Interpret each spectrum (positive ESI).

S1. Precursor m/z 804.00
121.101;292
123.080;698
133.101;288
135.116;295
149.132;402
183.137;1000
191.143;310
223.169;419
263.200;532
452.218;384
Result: No formula scored well. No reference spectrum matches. Eluted at 806 s.

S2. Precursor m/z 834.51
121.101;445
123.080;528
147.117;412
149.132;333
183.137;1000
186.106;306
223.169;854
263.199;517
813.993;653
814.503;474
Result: No formula scored well. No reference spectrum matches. Eluted at 806 s.

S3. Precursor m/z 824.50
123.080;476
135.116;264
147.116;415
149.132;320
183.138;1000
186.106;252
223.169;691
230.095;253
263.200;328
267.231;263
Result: No formula scored well. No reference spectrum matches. Eluted at 807 s.

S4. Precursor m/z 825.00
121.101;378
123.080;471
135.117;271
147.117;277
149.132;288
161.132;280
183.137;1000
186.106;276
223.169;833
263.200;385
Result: No formula scored well. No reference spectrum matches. Eluted at 808 s.

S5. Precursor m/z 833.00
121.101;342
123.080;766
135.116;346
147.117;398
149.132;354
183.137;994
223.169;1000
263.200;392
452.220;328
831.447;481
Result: No formula scored well. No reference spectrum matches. Eluted at 808 s.

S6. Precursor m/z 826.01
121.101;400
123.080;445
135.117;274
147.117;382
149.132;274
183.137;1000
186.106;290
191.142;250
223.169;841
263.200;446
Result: No formula scored well. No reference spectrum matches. Eluted at 808 s.

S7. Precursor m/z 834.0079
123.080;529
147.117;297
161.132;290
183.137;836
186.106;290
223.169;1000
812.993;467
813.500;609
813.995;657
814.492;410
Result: No formula scored well. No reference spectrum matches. Eluted at 810 s.

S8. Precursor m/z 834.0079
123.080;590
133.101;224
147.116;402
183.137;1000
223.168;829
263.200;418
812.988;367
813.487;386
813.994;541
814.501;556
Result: No formula scored well. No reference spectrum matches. Eluted at 810 s.

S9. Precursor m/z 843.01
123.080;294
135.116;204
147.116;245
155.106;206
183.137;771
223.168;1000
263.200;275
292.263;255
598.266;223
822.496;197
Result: No formula scored well. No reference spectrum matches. Eluted at 810 s.

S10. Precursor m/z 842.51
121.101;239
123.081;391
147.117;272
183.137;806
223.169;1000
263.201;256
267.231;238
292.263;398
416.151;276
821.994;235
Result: No formula scored well. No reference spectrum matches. Eluted at 811 s.

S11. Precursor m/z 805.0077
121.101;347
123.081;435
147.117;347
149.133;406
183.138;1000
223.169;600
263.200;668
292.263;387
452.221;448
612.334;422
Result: No formula scored well. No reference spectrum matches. Eluted at 812 s.

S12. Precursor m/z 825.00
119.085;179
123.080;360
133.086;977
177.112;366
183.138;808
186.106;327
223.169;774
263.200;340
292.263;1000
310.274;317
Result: Low-mass fragments fit 119.085 C9H11+. No formula scored well. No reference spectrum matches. Eluted at 812 s.

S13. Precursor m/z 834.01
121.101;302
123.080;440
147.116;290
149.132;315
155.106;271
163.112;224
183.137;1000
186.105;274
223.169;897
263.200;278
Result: No formula scored well. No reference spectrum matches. Eluted at 812 s.

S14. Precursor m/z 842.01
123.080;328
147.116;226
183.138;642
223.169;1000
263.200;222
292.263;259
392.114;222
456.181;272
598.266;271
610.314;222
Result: No formula scored well. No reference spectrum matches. Eluted at 812 s.

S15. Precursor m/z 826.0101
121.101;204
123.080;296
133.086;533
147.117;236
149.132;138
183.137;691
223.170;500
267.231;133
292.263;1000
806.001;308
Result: No formula scored well. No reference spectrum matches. Eluted at 813 s.

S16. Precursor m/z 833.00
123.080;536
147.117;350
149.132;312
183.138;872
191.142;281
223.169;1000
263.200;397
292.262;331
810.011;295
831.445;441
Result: No formula scored well. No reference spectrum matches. Eluted at 813 s.

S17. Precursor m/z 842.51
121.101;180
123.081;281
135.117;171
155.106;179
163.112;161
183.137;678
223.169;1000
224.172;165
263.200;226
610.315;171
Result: No formula scored well. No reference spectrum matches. Eluted at 814 s.

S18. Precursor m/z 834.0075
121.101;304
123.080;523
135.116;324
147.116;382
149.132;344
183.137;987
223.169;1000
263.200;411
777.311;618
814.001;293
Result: No formula scored well. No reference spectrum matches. Eluted at 815 s.

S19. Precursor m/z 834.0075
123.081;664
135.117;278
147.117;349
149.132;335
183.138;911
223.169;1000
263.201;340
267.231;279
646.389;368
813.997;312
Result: No formula scored well. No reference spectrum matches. Eluted at 816 s.

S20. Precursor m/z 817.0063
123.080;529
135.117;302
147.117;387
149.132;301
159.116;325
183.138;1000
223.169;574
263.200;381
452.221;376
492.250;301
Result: No formula scored well. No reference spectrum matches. Eluted at 816 s.

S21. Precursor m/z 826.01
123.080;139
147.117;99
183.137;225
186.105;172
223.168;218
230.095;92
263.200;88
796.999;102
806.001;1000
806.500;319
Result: No formula scored well. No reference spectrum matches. Eluted at 817 s.

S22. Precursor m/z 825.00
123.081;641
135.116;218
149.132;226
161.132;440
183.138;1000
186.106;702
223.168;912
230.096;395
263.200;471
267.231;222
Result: No formula scored well. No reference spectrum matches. Eluted at 817 s.

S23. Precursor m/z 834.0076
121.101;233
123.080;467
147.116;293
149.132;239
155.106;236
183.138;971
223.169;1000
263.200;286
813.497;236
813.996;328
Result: No formula scored well. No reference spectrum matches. Eluted at 818 s.

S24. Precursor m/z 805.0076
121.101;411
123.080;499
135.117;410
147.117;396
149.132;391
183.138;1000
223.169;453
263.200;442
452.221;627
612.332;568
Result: No formula scored well. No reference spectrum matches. Eluted at 818 s.

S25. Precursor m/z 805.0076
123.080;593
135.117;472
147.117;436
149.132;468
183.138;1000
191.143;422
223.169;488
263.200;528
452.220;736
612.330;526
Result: No formula scored well. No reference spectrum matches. Eluted at 819 s.

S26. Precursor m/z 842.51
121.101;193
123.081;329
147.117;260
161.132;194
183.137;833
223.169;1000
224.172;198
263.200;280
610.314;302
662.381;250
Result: No formula scored well. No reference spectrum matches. Eluted at 819 s.

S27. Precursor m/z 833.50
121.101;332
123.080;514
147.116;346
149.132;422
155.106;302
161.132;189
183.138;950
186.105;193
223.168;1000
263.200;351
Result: No formula scored well. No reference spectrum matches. Eluted at 819 s.

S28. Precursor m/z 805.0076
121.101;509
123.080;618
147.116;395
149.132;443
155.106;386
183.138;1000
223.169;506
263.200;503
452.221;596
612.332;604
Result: No formula scored well. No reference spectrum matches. Eluted at 820 s.

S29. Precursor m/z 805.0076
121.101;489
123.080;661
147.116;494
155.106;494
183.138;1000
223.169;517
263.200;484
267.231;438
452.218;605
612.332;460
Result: No formula scored well. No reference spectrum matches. Eluted at 820 s.

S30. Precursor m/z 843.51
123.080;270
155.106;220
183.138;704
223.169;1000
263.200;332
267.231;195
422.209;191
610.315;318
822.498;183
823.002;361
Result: No formula scored well. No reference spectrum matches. Eluted at 820 s.

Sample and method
Organism: Theonella swinhoei
Acquired on: Q Exactive
Preparation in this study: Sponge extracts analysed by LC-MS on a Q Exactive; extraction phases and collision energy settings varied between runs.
Dataset: Theonella swinhoei (white chemotype)
